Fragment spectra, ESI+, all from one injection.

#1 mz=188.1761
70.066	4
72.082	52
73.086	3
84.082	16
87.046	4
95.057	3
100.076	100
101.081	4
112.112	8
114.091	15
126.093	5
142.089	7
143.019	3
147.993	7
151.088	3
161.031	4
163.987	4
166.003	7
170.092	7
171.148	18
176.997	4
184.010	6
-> Ion C9H22N3O+, likely [M+H]+ of C9H21N3O; structure open. A better scan would help confirm this. Estimated probability 0.90. Observed at 0.2 min.
Possible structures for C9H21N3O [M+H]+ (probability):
- N1-Acetylspermidine, CC(=O)NCCCNCCCCN 0.21
- none of these 0.79

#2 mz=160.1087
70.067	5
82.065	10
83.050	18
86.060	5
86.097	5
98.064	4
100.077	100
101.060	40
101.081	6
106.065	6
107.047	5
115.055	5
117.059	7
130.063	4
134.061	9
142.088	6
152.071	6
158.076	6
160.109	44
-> Best ion formula, uncertain: C6H14N3O2+. This spectrum alone may not be enough to confirm it. Estimated probability 0.68. Observed at 0.3 min.
Possible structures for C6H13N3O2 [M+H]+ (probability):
- delta-guanidinovaleric acid, N=C(N)NCCCCC(=O)O 0.31
- none of these 0.69

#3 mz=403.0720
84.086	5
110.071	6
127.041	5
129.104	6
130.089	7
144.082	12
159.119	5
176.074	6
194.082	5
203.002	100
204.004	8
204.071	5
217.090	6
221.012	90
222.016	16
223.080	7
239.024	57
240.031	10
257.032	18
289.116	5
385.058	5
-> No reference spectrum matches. Formula candidates: C17H15N4O6S+ (84% of fragment height). Low-mass fragments fit 144.082 C10H10N+, 129.104 C6H13N2O+. Observed at 1.1 min.

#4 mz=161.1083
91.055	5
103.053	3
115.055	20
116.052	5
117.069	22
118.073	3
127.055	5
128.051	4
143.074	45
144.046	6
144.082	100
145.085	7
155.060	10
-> Peaks explained: 144.082 C10H10N+, 115.055 C9H7+, 91.055 C7H7+. [M+H]+ of C10H12N2, probably Tryptamine, NCCc1c[nH]c2ccccc12. Estimated probability 0.83. Observed at 1.2 min.
Possible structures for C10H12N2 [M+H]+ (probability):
- Tryptamine, NCCc1c[nH]c2ccccc12 0.83
- none of these 0.17

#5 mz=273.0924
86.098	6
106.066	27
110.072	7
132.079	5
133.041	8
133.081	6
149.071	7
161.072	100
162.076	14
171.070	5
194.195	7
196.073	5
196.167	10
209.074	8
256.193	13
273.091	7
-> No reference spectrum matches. No formula scored well. Low-mass fragments fit 106.066 C7H8N+, 86.098 C5H12N+. Observed at 1.2 min.

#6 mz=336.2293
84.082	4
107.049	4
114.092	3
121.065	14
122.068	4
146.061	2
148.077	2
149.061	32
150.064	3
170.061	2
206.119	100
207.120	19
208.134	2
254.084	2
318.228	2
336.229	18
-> Peaks explained: 206.119 C12H16NO2+, 149.061 C9H9O2+, 121.065 C8H9O+. Ion C18H30N3O3+, likely [M+H]+ of C18H29N3O3; structure open. Estimated probability 0.82. Observed at 1.9 min.

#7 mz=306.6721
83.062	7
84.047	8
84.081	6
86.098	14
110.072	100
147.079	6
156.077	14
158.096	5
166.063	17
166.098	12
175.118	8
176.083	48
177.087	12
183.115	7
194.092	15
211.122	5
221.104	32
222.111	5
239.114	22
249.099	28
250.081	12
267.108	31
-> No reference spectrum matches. No formula scored well. Low-mass fragments fit 86.098 C5H12N+, 84.081 C5H10N+, 83.062 C4H7N2+. Observed at 2.1 min.

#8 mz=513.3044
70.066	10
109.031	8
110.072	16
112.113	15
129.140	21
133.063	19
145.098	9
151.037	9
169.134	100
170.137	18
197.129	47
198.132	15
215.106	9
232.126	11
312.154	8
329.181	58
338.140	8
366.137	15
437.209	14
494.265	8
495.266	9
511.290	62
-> Ion C23H41N6O7+, likely [M+H]+ of C23H40N6O7; structure open. Likely class: Polypeptides. A better scan would help confirm this. Estimated probability 0.91. Observed at 2.2 min.
Possible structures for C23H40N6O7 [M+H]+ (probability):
- CCC(C)C(NC(=O)C(C)N)C(=O)N1CCCC1C(=O)NC(C(=O)NC(CC(N)=O)C(=O)O)C(C)C (in silico) 0.08
- CC(C)CC(NC(=O)C(C)N)C(=O)N1CCCC1C(=O)NC(C(=O)NC(CC(N)=O)C(=O)O)C(C)C (in silico) 0.04
- none of these 0.88

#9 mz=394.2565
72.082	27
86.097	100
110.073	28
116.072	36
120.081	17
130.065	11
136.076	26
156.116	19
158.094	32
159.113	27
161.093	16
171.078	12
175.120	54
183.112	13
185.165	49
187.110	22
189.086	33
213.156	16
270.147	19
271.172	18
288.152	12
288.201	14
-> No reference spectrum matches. No formula scored well. Low-mass fragments fit 130.065 C9H8N+, 120.081 C8H10N+, 116.072 C5H10NO2+, 86.097 C5H12N+, 72.082 C4H10N+. Commonly read as 120.081 (phenylalanine immonium), 86.097 (leucine or isoleucine immonium), though other structures fit. Observed at 3.0 min.

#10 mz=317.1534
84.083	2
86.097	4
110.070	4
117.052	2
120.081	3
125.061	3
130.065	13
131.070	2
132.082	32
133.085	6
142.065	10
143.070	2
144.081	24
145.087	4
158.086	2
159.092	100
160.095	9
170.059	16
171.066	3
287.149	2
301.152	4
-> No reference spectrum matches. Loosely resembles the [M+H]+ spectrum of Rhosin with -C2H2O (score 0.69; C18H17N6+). Formula candidates: C14H25N2O4S+ (78% of fragment height). Low-mass fragments fit 159.092 C10H11N2+, 144.081 C10H10N+, 142.065 C10H8N+, 132.082 C9H10N+, 130.065 C9H8N+. Commonly read as 159.092 (tryptophan immonium), though other structures fit. Observed at 3.2 min.

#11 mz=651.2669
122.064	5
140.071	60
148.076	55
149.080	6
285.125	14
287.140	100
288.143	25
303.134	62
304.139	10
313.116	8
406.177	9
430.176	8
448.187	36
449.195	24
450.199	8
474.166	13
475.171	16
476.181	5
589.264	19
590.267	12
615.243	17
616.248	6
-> Ion C33H39N4O10+, likely [M+H]+ of C33H38N4O10; structure open. Estimated probability 0.89. Observed at 3.4 min.

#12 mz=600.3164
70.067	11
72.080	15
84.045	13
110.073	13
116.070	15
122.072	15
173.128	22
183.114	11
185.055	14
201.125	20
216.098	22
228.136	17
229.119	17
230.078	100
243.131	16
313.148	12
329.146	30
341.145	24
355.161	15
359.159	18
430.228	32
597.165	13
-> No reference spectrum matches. No formula scored well. Low-mass fragments fit 116.070 C5H10NO2+, 84.045 C4H6NO+, 72.080 C4H10N+. Observed at 3.4 min.

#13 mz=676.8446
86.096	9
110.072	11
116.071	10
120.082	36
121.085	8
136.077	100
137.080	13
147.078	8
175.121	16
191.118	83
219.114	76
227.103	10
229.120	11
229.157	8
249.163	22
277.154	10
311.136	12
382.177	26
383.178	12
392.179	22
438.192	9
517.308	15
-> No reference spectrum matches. No formula scored well. Low-mass fragments fit 120.082 C8H10N+, 116.071 C5H10NO2+, 86.096 C5H12N+. Commonly read as 120.082 (phenylalanine immonium), though other structures fit. Observed at 3.5 min.

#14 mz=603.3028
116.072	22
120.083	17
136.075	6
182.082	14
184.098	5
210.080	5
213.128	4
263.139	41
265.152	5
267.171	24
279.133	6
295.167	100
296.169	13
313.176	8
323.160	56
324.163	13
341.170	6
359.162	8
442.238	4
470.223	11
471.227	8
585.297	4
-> Ion C30H43N4O9+, likely [M+H]+ of C30H42N4O9; structure open. Estimated probability 0.87. Observed at 3.8 min.

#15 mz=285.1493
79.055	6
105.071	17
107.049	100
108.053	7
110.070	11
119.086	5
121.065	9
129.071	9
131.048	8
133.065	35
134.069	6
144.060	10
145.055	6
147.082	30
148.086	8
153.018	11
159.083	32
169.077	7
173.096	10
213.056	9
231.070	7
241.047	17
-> [M+H-H2O]+ of C18H22O4; best candidate, uncertain: Enterodiol, OCC(Cc1cccc(O)c1)C(CO)Cc1cccc(O)c1. Estimated probability 0.62. Observed at 3.9 min.
Possible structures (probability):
- Enterodiol, OCC(Cc1cccc(O)c1)C(CO)Cc1cccc(O)c1 as [M+H-H2O]+ 0.62
- Oc1cccc(CC2COCC2Cc2cccc(O)c2)c1 as [M+H]+ 0.21
- none of these 0.17

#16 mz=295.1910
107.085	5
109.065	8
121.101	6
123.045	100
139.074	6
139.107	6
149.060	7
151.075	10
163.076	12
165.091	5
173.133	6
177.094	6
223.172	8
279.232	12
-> Assigned ions: 163.076 C10H11O2+, 123.045 C7H7O2+. Ion C17H27O4+, likely [M+H]+ of C17H26O4; structure open. Estimated probability 0.78. Observed at 5.2 min.
Possible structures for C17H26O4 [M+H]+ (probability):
- 11-(3,4-dihydroxyphenyl)undecanoic acid, O=C(O)CCCCCCCCCCc1ccc(O)c(O)c1 0.05
- 1-(3,5-dihydroxyphenyl)nonan-2-yl acetate, CCCCCCCC(Cc1cc(O)cc(O)c1)OC(C)=O 0.03
- O=C(O)CCCCCCCCCCc1cc(O)cc(O)c1 (in silico) 0.03
- none of these 0.89

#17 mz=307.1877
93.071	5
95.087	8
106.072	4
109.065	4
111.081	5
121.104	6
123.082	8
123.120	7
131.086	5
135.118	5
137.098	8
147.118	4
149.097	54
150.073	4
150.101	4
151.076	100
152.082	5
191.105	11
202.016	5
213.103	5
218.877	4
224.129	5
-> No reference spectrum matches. Formula candidates: C13H27N2O6+ (72% of fragment height). Low-mass fragments fit 137.098 C9H13O+, 123.082 C8H11O+, 95.087 C7H11+. Observed at 5.4 min.

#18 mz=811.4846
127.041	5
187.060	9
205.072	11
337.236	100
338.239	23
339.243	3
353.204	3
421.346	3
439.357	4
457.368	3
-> The ion is C43H71O14+. A better scan would help confirm this. Observed at 5.5 min.

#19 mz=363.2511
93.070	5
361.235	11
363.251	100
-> Best ion formula, uncertain: C20H36NaO4+. Another ion of the same compound would help confirm this. Observed at 5.6 min.

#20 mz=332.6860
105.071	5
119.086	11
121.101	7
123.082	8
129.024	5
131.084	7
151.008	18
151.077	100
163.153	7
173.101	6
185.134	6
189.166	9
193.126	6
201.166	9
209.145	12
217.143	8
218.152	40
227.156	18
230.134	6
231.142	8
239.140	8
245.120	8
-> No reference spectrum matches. No formula scored well. Low-mass fragments fit 121.101 C9H13+, 119.086 C9H11+, 105.071 C8H9+. Observed at 5.8 min.

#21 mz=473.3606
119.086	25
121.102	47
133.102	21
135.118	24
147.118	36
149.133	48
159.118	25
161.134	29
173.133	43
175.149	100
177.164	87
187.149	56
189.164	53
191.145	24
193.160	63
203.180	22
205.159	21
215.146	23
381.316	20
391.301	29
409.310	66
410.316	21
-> Best ion formula, uncertain: C30H49O4+. A better scan would help confirm this. Estimated probability 0.69. Observed at 6.3 min.

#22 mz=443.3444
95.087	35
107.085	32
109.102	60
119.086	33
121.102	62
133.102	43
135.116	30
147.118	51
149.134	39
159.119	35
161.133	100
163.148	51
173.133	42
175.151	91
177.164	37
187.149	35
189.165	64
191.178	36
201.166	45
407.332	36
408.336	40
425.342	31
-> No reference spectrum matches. No formula scored well. Low-mass fragments fit 161.133 C12H17+, 147.118 C11H15+, 133.102 C10H13+, 121.102 C9H13+, 109.102 C8H13+. Observed at 7.4 min.

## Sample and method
Sample origin: Mus musculus
Acquired on: maXis
Time: day 15
Sex: male
Extract: 50% methanol
Treatment: Salmonella infection
Method: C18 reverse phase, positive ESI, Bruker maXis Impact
Material: feces
Health: healthy
Title: SEED - Mouse Fecal Samples
